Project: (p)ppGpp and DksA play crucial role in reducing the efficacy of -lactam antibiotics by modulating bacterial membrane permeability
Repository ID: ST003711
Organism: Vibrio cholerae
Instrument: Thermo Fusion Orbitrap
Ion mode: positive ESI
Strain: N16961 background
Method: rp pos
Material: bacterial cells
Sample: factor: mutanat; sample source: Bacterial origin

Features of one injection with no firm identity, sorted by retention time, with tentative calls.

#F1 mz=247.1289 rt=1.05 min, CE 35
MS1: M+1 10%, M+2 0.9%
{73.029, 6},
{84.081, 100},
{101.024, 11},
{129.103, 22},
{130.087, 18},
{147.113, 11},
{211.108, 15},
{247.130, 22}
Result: [M+H]+ of C10H18N2O5, probably 6-amino-2-(3-carboxypropanoylamino)hexanoic acid, NCCCCC(NC(=O)CCC(=O)O)C(=O)O. Likely class: Carboxylic acids and derivatives. Confidence 0.71.
Possible structures for C10H18N2O5 [M+H]+ (probability): 71% 6-amino-2-(3-carboxypropanoylamino)hexanoic acid, NCCCCC(NC(=O)CCC(=O)O)C(=O)O; 29% none of these
Assigned peaks: 73.029 C3H5O2+; 84.081 C5H10N+; 101.024 C4H5O3+; 129.103 C6H13N2O+; 130.087 C6H12NO2+; 147.113 C6H15N2O2+; 211.108 C10H15N2O3+ (2 H2O lost); 247.130 precursor

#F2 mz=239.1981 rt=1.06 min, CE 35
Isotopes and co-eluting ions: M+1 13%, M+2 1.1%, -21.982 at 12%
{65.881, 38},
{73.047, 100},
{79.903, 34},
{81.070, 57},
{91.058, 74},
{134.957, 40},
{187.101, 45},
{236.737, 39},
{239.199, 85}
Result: Likely siloxane background ion. A better scan would help confirm this. Confidence 0.93.

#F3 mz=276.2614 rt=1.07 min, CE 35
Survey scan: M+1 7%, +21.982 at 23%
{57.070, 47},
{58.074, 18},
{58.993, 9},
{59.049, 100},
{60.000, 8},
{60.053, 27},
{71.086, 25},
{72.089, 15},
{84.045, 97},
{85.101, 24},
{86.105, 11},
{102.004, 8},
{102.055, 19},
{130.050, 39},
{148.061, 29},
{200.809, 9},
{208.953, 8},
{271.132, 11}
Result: The ion is C16H35O3+. What was isolated is the M+1 isotope of that ion.

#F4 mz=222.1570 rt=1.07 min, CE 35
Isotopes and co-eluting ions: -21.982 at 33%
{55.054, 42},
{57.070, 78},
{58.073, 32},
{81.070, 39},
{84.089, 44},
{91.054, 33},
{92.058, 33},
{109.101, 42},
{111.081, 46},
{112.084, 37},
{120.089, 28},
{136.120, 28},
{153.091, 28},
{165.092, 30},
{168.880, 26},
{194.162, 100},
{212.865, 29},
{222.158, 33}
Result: The ion is C14H21O2+. What was isolated is the M+1 isotope of that ion.

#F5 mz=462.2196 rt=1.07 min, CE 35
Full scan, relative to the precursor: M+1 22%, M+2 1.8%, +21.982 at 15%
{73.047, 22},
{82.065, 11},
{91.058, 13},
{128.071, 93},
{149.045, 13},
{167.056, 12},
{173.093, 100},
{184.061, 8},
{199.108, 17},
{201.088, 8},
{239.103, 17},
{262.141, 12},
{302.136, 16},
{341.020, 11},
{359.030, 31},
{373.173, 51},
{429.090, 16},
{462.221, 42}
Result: [M+H]+ of C18H31N5O9; a weak lead is Ala-gamma-Glu-meso-Dap-Ala, CC(N)C(=O)NC(CCC(=O)NC(CCCC(N)C(=O)O)C(=O)NC(C)C(=O)O)C(=O)O or something close to it. Confidence 0.68.
Possible structures for C18H31N5O9 [M+H]+ (probability): 68% Ala-gamma-Glu-meso-Dap-Ala, CC(N)C(=O)NC(CCC(=O)NC(CCCC(N)C(=O)O)C(=O)NC(C)C(=O)O)C(=O)O; 32% none of these
Assigned peaks: 82.065 C5H8N+; 128.071 C6H10NO2+; 149.045 C5H9O5+; 173.093 C7H13N2O3+; 184.061 C8H10NO4+; 199.108 C9H15N2O3+; 201.088 C8H13N2O4+; 239.103 C11H15N2O4+; 262.141 C10H20N3O5+; 302.136 C12H20N3O6+; 373.173 C15H25N4O7+ (C3H7NO2 lost); 462.221 precursor

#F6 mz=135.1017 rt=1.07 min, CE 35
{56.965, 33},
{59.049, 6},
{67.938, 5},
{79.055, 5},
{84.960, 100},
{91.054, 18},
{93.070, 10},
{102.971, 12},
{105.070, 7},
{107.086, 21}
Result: Ion formula probably C6H15O3+. Some main peaks are unassigned, so the spectrum may be mixed. The spectrum may be mixed.

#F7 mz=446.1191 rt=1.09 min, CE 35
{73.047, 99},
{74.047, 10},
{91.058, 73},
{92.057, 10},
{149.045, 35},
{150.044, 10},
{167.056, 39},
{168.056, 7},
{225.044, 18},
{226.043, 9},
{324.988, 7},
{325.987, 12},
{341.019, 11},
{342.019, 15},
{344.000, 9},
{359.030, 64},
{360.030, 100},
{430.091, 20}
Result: Likely siloxane background ion. Confidence 0.95.

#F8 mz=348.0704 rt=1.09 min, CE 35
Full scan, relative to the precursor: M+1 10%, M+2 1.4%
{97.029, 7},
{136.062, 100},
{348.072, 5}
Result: [M+H]+ of C10H14N5O7P; probably adenosine 5'-monophosphate, Nc1ncnc2c1ncn2C1OC(COP(=O)(O)O)C(O)C1O or a near isomer. Confidence 0.79.
Possible structures (probability): 44% adenosine 5'-monophosphate, Nc1ncnc2c1ncn2C1OC(COP(=O)(O)O)C(O)C1O as [M+H]+; 12% 2'-Adenylic acid, Nc1ncnc2c1ncn2C1OC(CO)C(O)C1OP(=O)(O)O as [M+H]+; 5% 3'-AMP, Nc1ncnc2c1ncn2C1OC(CO)C(OP(=O)(O)O)C1O as [M+H]+; 4% Nc1ncnc2c1ncn2C1OC(CO)C(O[P+](O)(O)O)C1O as [M]+; 3% Alpha-adenosine monophosphate, Nc1ncnc2ncn(C3OC(COP(=O)(O)O)C(O)C3O)c12 as [M+H]+; 32% none of these
Assigned peaks: 97.029 C5H5O2+; 136.062 C5H6N5+; 348.072 precursor

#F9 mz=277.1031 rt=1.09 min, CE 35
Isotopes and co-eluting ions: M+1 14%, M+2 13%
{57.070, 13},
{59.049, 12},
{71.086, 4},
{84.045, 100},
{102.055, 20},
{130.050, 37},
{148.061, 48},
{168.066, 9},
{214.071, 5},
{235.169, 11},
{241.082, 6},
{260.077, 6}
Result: [M+H]+ of C10H16N2O7, probably .gamma.-Glutamyl-L-glutamic Acid, NC(CCC(=O)NC(CCC(=O)O)C(=O)O)C(=O)O. Likely class: Carboxylic acids and derivatives. Confidence 0.81.
Possible structures for C10H16N2O7 [M+H]+ (probability): 81% .gamma.-Glutamyl-L-glutamic Acid, NC(CCC(=O)NC(CCC(=O)O)C(=O)O)C(=O)O; 5% Glu-glu, NC(CCC(=O)O)C(=O)NC(CCC(=O)O)C(=O)O; 14% none of these
Assigned peaks: 57.070 C4H9+; 59.049 C3H7O+; 71.086 C5H11+; 84.045 C4H6NO+; 102.055 C4H8NO2+; 130.050 C5H8NO3+; 148.061 C5H10NO4+; 168.066 C8H10NO3+; 214.071 C9H12NO5+ (CH5NO2 lost); 241.082 C10H13N2O5+ (2 H2O lost); 260.077 C10H14NO7+ (NH3 lost)

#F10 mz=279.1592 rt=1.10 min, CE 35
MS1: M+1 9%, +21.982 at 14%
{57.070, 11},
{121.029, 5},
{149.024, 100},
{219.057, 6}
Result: [M+H]+ of C16H22O4; probably Dibutyl phthalate, CCCCOC(=O)c1ccccc1C(=O)OCCCC or a near isomer. Likely class: Benzene and substituted derivatives. Confidence 0.82.
Possible structures for C16H22O4 [M+H]+ (probability): 82% Dibutyl phthalate, CCCCOC(=O)c1ccccc1C(=O)OCCCC; 6% Diisobutyl phthalate, CC(C)COC(=O)c1ccccc1C(=O)OCC(C)C; 12% none of these
Assigned peaks: 57.070 C4H9+; 121.029 C7H5O2+; 149.024 C8H5O3+

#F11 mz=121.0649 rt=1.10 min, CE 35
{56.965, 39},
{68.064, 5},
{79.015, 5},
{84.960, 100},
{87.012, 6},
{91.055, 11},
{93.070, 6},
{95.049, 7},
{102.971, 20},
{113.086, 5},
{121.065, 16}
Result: Ion formula probably C8H9O+. The call may need more than this one scan. Some main peaks are unassigned, so the spectrum may be mixed. The spectrum may be mixed.

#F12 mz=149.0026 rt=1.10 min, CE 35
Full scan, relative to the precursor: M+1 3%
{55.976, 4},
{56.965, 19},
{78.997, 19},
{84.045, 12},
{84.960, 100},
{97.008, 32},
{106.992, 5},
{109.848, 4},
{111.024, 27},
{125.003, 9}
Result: Probably not a sample metabolite as such: calcium adduct ion, CaC5H5N2O+. Confidence 0.70.

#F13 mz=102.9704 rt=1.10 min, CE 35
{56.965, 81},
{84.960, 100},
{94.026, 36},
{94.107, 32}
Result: Likely inorganic or metal-containing ion. Confidence 0.65. The spectrum may be mixed.

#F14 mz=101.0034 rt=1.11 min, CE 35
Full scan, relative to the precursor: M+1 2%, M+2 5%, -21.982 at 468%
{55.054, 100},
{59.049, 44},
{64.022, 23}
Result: Ion formula probably C2H6NaOS+. May be an in-source fragment. Some main peaks are unassigned, so the spectrum may be mixed.

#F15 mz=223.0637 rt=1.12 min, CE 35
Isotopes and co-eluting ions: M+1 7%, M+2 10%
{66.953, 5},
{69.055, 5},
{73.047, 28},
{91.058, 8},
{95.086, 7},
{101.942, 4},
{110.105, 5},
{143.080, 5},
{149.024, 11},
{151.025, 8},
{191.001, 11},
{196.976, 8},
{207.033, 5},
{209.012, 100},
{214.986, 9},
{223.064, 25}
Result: Likely metal adduct ion. Confidence 0.55.

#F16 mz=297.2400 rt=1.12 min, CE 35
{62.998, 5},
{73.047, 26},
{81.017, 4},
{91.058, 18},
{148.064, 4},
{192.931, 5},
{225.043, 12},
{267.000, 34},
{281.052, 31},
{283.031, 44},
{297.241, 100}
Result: The ion is C16H34NaO3+. This ion alone may not settle the call. Some main peaks are unassigned, so the spectrum may be mixed. The spectrum may be mixed.

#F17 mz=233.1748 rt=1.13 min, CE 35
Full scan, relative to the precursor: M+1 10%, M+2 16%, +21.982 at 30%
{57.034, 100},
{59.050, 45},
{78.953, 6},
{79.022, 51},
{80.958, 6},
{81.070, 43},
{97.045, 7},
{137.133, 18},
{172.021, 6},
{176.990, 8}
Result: Ion formula probably C12H25O4+. Confidence 0.86.
Assigned peaks: 57.034 C3H5O+; 59.050 C3H7O+; 81.070 C6H9+; 137.133 C10H17+ (C2H8O4 lost)

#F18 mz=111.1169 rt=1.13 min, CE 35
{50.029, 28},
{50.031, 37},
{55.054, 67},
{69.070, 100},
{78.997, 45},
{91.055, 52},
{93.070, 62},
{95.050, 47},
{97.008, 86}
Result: The ion is C8H15+. Some main peaks are unassigned, so the spectrum may be mixed. The spectrum may be mixed.

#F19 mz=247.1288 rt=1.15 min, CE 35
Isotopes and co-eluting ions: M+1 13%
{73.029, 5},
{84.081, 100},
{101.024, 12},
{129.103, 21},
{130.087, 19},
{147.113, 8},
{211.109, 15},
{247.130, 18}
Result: [M+H]+ of C10H18N2O5, probably 6-amino-2-(3-carboxypropanoylamino)hexanoic acid, NCCCCC(NC(=O)CCC(=O)O)C(=O)O. Likely class: Carboxylic acids and derivatives. Confidence 0.71.
Possible structures for C10H18N2O5 [M+H]+ (probability): 71% 6-amino-2-(3-carboxypropanoylamino)hexanoic acid, NCCCCC(NC(=O)CCC(=O)O)C(=O)O; 29% none of these
Assigned peaks: 73.029 C3H5O2+; 84.081 C5H10N+; 101.024 C4H5O3+; 129.103 C6H13N2O+; 130.087 C6H12NO2+; 147.113 C6H15N2O2+; 211.109 C10H15N2O3+ (2 H2O lost); 247.130 precursor

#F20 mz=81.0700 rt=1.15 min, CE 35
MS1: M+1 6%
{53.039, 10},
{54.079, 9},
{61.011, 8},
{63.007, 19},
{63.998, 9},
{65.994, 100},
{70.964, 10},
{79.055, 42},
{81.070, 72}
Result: Ion formula probably C6H9+. A better scan would help confirm this.

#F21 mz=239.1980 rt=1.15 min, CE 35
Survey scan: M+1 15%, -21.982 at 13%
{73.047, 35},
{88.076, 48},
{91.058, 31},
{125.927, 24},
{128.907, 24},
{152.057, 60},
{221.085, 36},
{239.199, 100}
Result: Likely siloxane background ion. Confidence 0.95.

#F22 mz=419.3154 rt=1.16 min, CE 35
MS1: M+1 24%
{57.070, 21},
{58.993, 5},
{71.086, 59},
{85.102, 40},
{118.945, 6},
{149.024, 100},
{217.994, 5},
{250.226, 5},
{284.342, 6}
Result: Ranked ion formulas (unconfirmed): C26H43O4+ (score 0.88, explains 71%). If right, neutral C26H42O4, [M+H]+. If C26H43O4+: fragment formulas: 149.024 C8H5O3+, 85.102 C6H13+, 71.086 C5H11+, 57.070 C4H9+. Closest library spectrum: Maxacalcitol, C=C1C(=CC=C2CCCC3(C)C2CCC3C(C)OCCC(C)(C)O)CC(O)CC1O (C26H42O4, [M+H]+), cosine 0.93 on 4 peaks; too weak to name it.

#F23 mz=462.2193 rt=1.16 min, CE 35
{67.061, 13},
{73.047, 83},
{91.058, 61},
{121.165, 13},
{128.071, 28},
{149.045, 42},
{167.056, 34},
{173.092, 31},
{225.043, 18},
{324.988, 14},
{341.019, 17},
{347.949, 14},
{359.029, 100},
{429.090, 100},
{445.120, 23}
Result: Likely siloxane background ion. Confidence 0.95. The spectrum may be mixed.

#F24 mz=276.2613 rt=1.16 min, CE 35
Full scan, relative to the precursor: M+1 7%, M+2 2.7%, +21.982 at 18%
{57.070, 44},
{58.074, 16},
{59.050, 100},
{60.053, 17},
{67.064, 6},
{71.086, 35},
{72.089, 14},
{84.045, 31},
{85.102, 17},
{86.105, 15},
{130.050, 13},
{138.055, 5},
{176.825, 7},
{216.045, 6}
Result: Ion C16H35O3+, likely [M+H]+ of C16H34O3; structure open. What was isolated is the M+1 isotope of that ion. Confidence 0.92.

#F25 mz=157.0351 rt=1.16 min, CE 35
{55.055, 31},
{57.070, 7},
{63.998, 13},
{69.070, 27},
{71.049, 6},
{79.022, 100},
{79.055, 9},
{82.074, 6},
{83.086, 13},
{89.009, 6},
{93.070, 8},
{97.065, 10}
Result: The ion is C4H13O2S2+. A better scan would help confirm this. Confidence 0.94. The spectrum may be mixed.
Assigned peaks: 55.055 C4H7+; 57.070 C4H9+ (H4O2S2 lost); 71.049 C4H7O+ (H6OS2 lost); 79.022 C2H7OS+ (C2H6OS lost)
